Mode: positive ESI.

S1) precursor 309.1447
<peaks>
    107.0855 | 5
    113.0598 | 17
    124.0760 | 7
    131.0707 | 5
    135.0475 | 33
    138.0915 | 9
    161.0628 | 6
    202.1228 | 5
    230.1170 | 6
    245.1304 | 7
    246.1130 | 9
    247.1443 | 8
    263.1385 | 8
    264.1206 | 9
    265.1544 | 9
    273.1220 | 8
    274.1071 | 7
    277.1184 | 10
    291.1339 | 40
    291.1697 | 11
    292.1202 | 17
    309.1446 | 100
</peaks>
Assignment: Composition C15H21N2O5+; not identified further. A better scan would help confirm this. tR 2.9 min.
Peak assignments: 107.0855: C8H11+; 113.0598: C6H9O2+; 124.0760: C7H10NO+; 131.0707: C6H11O3+; 138.0915: C8H12NO+; 202.1228: C13H16NO+; 230.1170: C14H16NO2+ loss of CH5NO3; 246.1130: C14H16NO3+ loss of CH5NO2; 247.1443: C14H19N2O2+ loss of CH2O3; 263.1385: C14H19N2O3+ loss of CH2O2; 265.1544: C14H21N2O3+ loss of CO2; 274.1071: C15H16NO4+ loss of H2O + NH3; 277.1184: C14H17N2O4+ loss of CH4O; 291.1339: C15H19N2O4+ loss of H2O; 309.1446: C15H21N2O5+ precursor

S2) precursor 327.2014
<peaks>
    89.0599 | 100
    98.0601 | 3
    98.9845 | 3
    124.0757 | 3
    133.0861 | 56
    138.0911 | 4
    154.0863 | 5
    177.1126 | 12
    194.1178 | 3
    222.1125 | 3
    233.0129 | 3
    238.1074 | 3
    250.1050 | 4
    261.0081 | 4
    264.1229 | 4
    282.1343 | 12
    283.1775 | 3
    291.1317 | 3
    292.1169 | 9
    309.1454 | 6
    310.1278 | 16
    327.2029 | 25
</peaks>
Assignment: Tentatively heptaethylene glycol, OCCOCCOCCOCCOCCOCCOCCO (C14H30O8, [M+H]+). A better scan would help confirm this. tR 2.9 min.
Ranked candidates for C14H30O8 [M+H]+: heptaethylene glycol, OCCOCCOCCOCCOCCOCCOCCO 0.58; none of these 0.42
Peak assignments: 89.0599: C4H9O2+; 177.1126: C8H17O4+; 327.2029: C14H31O8+ precursor

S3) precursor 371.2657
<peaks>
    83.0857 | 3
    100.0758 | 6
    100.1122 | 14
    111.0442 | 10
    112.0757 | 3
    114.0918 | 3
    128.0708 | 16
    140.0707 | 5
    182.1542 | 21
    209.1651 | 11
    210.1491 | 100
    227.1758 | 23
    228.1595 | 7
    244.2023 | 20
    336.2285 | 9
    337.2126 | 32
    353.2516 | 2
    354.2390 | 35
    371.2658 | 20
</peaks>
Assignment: [M+H]+ of C18H34N4O4, probably N'-[6-[(6-amino-6-oxohexanoyl)amino]hexyl]hexanediamide, NC(=O)CCCCC(=O)NCCCCCCNC(=O)CCCCC(N)=O. tR 2.9 min.
Ranked candidates for C18H34N4O4 [M+H]+: N'-[6-[(6-amino-6-oxohexanoyl)amino]hexyl]hexanediamide, NC(=O)CCCCC(=O)NCCCCCCNC(=O)CCCCC(N)=O 0.76; none of these 0.24
Peak assignments: 100.0758: C5H10NO+ (piece *CCCCC(N)=O); 100.1122: C6H14N+; 111.0442: C6H7O2+; 128.0708: C6H10NO2+ (piece *C(=O)CCCCC(N)=O); 140.0707: C7H10NO2+; 182.1542: C11H20NO+; 209.1651: C12H21N2O+; 210.1491: C12H20NO2+; 227.1758: C12H23N2O2+ (piece *CCCCCCNC(=O)CCCCC(N)=O); 228.1595: C12H22NO3+; 244.2023: C12H26N3O2+ (piece *NCCCCCCNC(=O)CCCCC(N)=O); 336.2285: C18H30N3O3+ loss of H2O + NH3; 354.2390: C18H32N3O4+ loss of NH3; 371.2658: C18H35N4O4+ precursor

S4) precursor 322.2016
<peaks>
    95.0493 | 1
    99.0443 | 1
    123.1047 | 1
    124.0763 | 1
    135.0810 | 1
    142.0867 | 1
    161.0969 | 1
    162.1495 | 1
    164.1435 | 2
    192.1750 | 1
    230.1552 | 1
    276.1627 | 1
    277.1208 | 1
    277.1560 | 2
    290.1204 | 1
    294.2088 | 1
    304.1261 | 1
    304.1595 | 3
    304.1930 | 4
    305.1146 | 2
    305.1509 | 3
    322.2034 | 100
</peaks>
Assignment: Best ion formula, uncertain: C18H28NO4+. A better scan would help confirm this. tR 3.0 min.

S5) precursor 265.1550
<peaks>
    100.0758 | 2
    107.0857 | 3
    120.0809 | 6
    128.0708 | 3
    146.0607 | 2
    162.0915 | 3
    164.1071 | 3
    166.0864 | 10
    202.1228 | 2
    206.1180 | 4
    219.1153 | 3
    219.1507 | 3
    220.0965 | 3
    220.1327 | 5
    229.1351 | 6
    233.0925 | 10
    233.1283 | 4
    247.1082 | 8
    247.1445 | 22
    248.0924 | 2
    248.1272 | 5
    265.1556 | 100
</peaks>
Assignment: Best ion formula, uncertain: C14H21N2O3+. tR 3.0 min.
Peak assignments: 100.0758: C5H10NO+; 107.0857: C8H11+; 120.0809: C8H10N+; 128.0708: C6H10NO2+; 146.0607: C9H8NO+; 162.0915: C10H12NO+; 164.1071: C10H14NO+; 166.0864: C9H12NO2+ loss of C5H9NO; 202.1228: C13H16NO+ loss of CH5NO2; 206.1180: C12H16NO2+ loss of C2H5NO; 220.0965: C12H14NO3+ loss of C2H7N; 220.1327: C13H18NO2+ loss of CH3NO; 233.1283: C13H17N2O2+ loss of CH4O; 247.1445: C14H19N2O2+ loss of H2O; 265.1556: C14H21N2O3+ precursor

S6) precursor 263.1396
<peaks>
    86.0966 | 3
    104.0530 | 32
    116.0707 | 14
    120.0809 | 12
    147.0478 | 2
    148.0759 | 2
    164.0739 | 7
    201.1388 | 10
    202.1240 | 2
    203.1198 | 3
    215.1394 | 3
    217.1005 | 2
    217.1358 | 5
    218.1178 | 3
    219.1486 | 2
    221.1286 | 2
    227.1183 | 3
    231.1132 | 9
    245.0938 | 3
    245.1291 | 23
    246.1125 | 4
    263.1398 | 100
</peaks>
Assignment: Composition C14H19N2O3+; not identified further. tR 3.0 min.
Peak assignments: 86.0966: C5H12N+; 116.0707: C5H10NO2+; 120.0809: C8H10N+; 148.0759: C9H10NO+; 201.1388: C13H17N2+ loss of CH2O3; 218.1178: C13H16NO2+ loss of CH3NO; 219.1486: C13H19N2O+ loss of CO2; 221.1286: C12H17N2O2+ loss of C2H2O; 227.1183: C14H15N2O+ loss of 2 H2O; 231.1132: C13H15N2O2+ loss of CH4O; 245.1291: C14H17N2O2+ loss of H2O; 246.1125: C14H16NO3+ loss of NH3; 263.1398: C14H19N2O3+ precursor

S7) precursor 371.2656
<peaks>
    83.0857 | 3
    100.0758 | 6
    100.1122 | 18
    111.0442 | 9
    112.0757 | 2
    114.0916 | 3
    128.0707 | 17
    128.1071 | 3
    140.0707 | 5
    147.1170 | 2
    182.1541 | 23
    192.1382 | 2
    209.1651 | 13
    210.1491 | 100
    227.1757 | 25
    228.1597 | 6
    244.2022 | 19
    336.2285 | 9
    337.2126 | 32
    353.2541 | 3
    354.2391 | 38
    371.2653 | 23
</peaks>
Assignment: [M+H]+ of C18H34N4O4, probably N'-[6-[(6-amino-6-oxohexanoyl)amino]hexyl]hexanediamide, NC(=O)CCCCC(=O)NCCCCCCNC(=O)CCCCC(N)=O. tR 3.0 min.
Ranked candidates for C18H34N4O4 [M+H]+: N'-[6-[(6-amino-6-oxohexanoyl)amino]hexyl]hexanediamide, NC(=O)CCCCC(=O)NCCCCCCNC(=O)CCCCC(N)=O 0.76; none of these 0.24
Peak assignments: 100.0758: C5H10NO+ (piece *CCCCC(N)=O); 100.1122: C6H14N+; 111.0442: C6H7O2+; 128.0707: C6H10NO2+ (piece *C(=O)CCCCC(N)=O); 140.0707: C7H10NO2+; 182.1541: C11H20NO+; 209.1651: C12H21N2O+; 210.1491: C12H20NO2+; 227.1757: C12H23N2O2+ (piece *CCCCCCNC(=O)CCCCC(N)=O); 228.1597: C12H22NO3+; 244.2022: C12H26N3O2+ (piece *NCCCCCCNC(=O)CCCCC(N)=O); 336.2285: C18H30N3O3+ loss of H2O + NH3; 354.2391: C18H32N3O4+ loss of NH3; 371.2653: C18H35N4O4+ precursor

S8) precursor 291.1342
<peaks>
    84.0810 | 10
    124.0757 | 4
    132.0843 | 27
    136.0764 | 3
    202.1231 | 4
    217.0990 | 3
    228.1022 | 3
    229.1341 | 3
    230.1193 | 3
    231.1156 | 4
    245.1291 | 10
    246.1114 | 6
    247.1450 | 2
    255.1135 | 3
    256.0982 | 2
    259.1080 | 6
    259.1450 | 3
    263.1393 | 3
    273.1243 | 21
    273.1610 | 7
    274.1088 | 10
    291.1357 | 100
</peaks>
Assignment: Best ion formula, uncertain: C15H19N2O4+. tR 3.1 min.
Peak assignments: 84.0810: C5H10N+; 124.0757: C7H10NO+; 136.0764: C8H10NO+; 202.1231: C13H16NO+ loss of C2H3NO3; 228.1022: C14H14NO2+ loss of CH5NO2; 229.1341: C14H17N2O+ loss of CH2O3; 245.1291: C14H17N2O2+ loss of CH2O2; 247.1450: C14H19N2O2+ loss of CO2; 255.1135: C15H15N2O2+ loss of 2 H2O; 259.1080: C14H15N2O3+ loss of CH4O; 263.1393: C14H19N2O3+ loss of CO; 273.1243: C15H17N2O3+ loss of H2O; 291.1357: C15H19N2O4+ precursor

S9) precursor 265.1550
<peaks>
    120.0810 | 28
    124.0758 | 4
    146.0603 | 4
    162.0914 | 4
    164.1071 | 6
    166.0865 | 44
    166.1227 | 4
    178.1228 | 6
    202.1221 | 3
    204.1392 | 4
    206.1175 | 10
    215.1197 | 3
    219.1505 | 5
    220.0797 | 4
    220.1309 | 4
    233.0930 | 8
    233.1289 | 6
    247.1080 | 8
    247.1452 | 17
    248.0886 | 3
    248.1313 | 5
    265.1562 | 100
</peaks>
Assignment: Ion C14H21N2O3+, likely [M+H]+ of C14H20N2O3; structure open. tR 3.1 min.
Peak assignments: 120.0810: C8H10N+; 124.0758: C7H10NO+; 146.0603: C9H8NO+; 162.0914: C10H12NO+; 164.1071: C10H14NO+; 166.0865: C9H12NO2+ loss of C5H9NO; 166.1227: C10H16NO+ loss of C4H5NO2; 178.1228: C11H16NO+ loss of C3H5NO2; 202.1221: C13H16NO+ loss of CH5NO2; 204.1392: C13H18NO+ loss of CH3NO2; 206.1175: C12H16NO2+ loss of C2H5NO; 233.1289: C13H17N2O2+ loss of CH4O; 247.1452: C14H19N2O2+ loss of H2O; 265.1562: C14H21N2O3+ precursor

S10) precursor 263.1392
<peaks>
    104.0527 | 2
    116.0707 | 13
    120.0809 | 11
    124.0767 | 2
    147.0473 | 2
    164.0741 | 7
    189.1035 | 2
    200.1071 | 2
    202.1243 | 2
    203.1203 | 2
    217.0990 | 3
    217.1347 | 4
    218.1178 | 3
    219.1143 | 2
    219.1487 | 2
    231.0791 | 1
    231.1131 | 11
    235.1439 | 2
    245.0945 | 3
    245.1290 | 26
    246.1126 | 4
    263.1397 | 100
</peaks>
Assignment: Ion C14H19N2O3+, likely [M+H]+ of C14H18N2O3; structure open. tR 3.1 min.
Peak assignments: 116.0707: C5H10NO2+; 120.0809: C8H10N+; 124.0767: C7H10NO+; 200.1071: C13H14NO+ loss of CH5NO2; 217.1347: C13H17N2O+ loss of CH2O2; 218.1178: C13H16NO2+ loss of CH3NO; 219.1487: C13H19N2O+ loss of CO2; 231.1131: C13H15N2O2+ loss of CH4O; 235.1439: C13H19N2O2+ loss of CO; 245.1290: C14H17N2O2+ loss of H2O; 246.1126: C14H16NO3+ loss of NH3; 263.1397: C14H19N2O3+ precursor

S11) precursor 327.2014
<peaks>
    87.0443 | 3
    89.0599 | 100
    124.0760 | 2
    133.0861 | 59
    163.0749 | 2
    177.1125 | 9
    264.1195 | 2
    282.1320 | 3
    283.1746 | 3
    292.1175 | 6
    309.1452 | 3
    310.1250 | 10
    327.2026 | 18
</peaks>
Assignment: Tentatively heptaethylene glycol, OCCOCCOCCOCCOCCOCCOCCO or a related isomer (C14H30O8, [M+H]+). tR 3.1 min.
Ranked candidates for C14H30O8 [M+H]+: heptaethylene glycol, OCCOCCOCCOCCOCCOCCOCCO 0.13; none of these 0.87
Peak assignments: 89.0599: C4H9O2+; 177.1125: C8H17O4+; 327.2026: C14H31O8+ precursor

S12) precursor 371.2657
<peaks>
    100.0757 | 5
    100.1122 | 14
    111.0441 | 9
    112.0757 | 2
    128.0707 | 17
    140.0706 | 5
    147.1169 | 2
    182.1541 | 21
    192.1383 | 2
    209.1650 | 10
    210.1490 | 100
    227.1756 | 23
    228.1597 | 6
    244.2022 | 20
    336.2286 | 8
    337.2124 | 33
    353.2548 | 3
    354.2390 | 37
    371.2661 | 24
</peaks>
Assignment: [M+H]+ of C18H34N4O4, probably N'-[6-[(6-amino-6-oxohexanoyl)amino]hexyl]hexanediamide, NC(=O)CCCCC(=O)NCCCCCCNC(=O)CCCCC(N)=O. tR 3.1 min.
Ranked candidates for C18H34N4O4 [M+H]+: N'-[6-[(6-amino-6-oxohexanoyl)amino]hexyl]hexanediamide, NC(=O)CCCCC(=O)NCCCCCCNC(=O)CCCCC(N)=O 0.76; none of these 0.24
Peak assignments: 100.0757: C5H10NO+ (piece *CCCCC(N)=O); 100.1122: C6H14N+; 111.0441: C6H7O2+; 128.0707: C6H10NO2+ (piece *C(=O)CCCCC(N)=O); 140.0706: C7H10NO2+; 182.1541: C11H20NO+; 209.1650: C12H21N2O+; 210.1490: C12H20NO2+; 227.1756: C12H23N2O2+ (piece *CCCCCCNC(=O)CCCCC(N)=O); 228.1597: C12H22NO3+; 244.2022: C12H26N3O2+ (piece *NCCCCCCNC(=O)CCCCC(N)=O); 336.2286: C18H30N3O3+ loss of H2O + NH3; 354.2390: C18H32N3O4+ loss of NH3; 371.2661: C18H35N4O4+ precursor

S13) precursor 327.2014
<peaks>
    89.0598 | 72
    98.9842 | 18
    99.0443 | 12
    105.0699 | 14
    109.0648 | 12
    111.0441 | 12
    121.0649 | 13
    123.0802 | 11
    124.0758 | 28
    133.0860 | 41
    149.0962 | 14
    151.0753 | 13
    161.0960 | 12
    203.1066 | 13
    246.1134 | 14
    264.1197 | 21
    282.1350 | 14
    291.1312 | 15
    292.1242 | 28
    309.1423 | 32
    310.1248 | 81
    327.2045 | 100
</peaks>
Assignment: By mass alone: 124.0758 C7H10NO+, 123.0802 C8H11O+, 121.0649 C8H9O+, 111.0441 C6H7O2+, 109.0648 C7H9O+, 105.0699 C8H9+, 99.0443 C5H7O2+, 89.0598 C4H9O2+. No formula scored well. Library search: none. tR 3.2 min.

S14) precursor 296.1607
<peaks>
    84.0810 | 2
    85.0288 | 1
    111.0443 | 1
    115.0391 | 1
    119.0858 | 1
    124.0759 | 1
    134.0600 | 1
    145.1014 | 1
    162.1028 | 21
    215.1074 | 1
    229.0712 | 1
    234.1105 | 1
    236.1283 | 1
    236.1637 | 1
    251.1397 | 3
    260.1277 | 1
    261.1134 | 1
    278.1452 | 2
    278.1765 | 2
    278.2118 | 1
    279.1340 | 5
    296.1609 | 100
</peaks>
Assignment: Ion C14H22N3O4+, likely [M+H]+ of C14H21N3O4; structure open. A better scan would help confirm this. tR 3.2 min.
Ranked candidates for C14H21N3O4 [M+H]+: Cc1cc2nc(N)n(CC(O)C(O)C(O)CO)c2cc1C (in silico) 0.16; none of these 0.84
Peak assignments: 84.0810: C5H10N+; 115.0391: C5H7O3+; 124.0759: C7H10NO+; 162.1028: C9H12N3+; 251.1397: C13H19N2O3+ loss of CH3NO; 279.1340: C14H19N2O4+ loss of NH3; 296.1609: C14H22N3O4+ precursor

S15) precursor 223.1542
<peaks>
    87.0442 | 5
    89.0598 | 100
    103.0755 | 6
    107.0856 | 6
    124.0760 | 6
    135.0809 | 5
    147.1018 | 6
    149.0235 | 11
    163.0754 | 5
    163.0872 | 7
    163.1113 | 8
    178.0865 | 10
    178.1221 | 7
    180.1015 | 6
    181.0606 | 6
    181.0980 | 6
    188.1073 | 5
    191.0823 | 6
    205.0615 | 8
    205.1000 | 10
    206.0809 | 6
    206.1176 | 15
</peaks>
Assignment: By mass alone: 147.1018 C7H15O3+, 124.0760 C7H10NO+, 103.0755 C5H11O2+, 89.0598 C4H9O2+. Ranked ion formulas (unconfirmed): C10H23O5+, score 0.09. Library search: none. tR 3.3 min.

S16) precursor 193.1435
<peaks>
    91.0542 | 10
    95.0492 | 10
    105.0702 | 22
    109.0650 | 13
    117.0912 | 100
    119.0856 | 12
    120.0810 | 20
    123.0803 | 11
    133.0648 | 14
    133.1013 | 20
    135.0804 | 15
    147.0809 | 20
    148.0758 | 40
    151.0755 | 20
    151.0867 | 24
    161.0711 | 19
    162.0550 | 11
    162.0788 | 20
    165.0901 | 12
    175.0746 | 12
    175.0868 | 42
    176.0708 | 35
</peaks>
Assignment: By mass alone: 120.0810 C8H10N+, 117.0912 C6H13O2+. No formula scored well. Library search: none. tR 3.3 min.

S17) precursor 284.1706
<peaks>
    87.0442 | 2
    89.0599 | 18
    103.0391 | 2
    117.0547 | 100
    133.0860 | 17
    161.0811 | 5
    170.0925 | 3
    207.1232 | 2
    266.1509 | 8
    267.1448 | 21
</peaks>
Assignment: Tentatively COC(=O)COCCOCCOCCOCCO (C11H22O7, [M+NH4]+). Likely class: Carboxylic acids and derivatives. tR 3.3 min.
Ranked candidates for C11H22O7 [M+NH4]+: COC(=O)COCCOCCOCCOCCO 0.69; none of these 0.31
Peak assignments: 89.0599: C4H9O2+; 117.0547: C5H9O3+; 267.1448: C11H23O7+ loss of NH3

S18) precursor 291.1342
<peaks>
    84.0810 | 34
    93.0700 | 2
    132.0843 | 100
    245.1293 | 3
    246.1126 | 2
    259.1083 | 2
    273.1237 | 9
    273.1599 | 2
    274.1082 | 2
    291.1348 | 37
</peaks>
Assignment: Best ion formula, uncertain: C15H19N2O4+. tR 3.3 min.

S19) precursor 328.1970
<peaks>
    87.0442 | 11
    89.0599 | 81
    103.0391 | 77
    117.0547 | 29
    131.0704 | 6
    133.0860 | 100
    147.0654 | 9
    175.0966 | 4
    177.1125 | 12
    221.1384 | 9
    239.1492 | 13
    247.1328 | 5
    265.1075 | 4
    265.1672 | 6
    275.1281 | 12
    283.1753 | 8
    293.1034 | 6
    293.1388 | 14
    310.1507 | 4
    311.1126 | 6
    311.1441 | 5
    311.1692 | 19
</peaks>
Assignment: Tentatively O=COCCOCCOCCOCCOCCOCCO or a related isomer (C13H26O8, [M+NH4]+). tR 3.4 min.
Ranked candidates for C13H26O8 [M+NH4]+: O=COCCOCCOCCOCCOCCOCCO 0.35; COC(=O)COCCOCCOCCOCCOCCO 0.04; none of these 0.61
Peak assignments: 87.0442: C4H7O2+; 89.0599: C4H9O2+; 103.0391: C4H7O3+; 117.0547: C5H9O3+; 131.0704: C6H11O3+; 147.0654: C6H11O4+; 175.0966: C8H15O4+; 177.1125: C8H17O4+; 221.1384: C10H21O5+; 239.1492: C10H23O6+ loss of C3H7NO2; 283.1753: C12H27O7+ loss of CH3NO

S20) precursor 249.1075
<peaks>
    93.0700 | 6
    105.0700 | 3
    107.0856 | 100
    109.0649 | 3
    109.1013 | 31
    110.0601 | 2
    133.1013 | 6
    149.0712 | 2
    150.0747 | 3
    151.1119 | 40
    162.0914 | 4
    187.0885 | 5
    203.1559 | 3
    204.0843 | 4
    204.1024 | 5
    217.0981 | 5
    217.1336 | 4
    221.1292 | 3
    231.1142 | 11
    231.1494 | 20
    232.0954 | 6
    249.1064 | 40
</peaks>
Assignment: By mass alone: 109.1013 C8H13+, 107.0856 C8H11+, 93.0700 C7H9+. No formula scored well. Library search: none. tR 3.4 min.

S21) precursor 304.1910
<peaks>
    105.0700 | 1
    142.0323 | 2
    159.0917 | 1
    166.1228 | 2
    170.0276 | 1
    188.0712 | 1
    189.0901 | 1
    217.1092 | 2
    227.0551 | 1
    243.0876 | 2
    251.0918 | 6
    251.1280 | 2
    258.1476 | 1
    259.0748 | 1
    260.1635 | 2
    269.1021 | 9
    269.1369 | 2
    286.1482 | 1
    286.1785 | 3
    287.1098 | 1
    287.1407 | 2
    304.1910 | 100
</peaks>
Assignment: Best ion formula, uncertain: C18H26NO3+. tR 3.4 min.

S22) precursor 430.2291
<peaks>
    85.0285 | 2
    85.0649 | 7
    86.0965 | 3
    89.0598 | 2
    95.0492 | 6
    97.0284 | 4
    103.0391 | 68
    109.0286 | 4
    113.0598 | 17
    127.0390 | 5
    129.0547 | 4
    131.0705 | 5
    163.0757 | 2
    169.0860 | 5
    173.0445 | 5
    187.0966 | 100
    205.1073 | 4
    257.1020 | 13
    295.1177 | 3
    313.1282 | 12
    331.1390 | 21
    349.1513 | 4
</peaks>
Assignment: By mass alone: 131.0705 C6H11O3+, 113.0598 C6H9O2+, 103.0391 C4H7O3+, 95.0492 C6H7O+, 85.0649 C5H9O+. Ranked ion formulas (unconfirmed): C17H36NO11+, score 0.44. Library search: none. tR 3.5 min.

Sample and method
Source given for the study: Ocean Environmental Samples
Mass spectrometer: Q Exactive
Method: Q Exactive
Dataset: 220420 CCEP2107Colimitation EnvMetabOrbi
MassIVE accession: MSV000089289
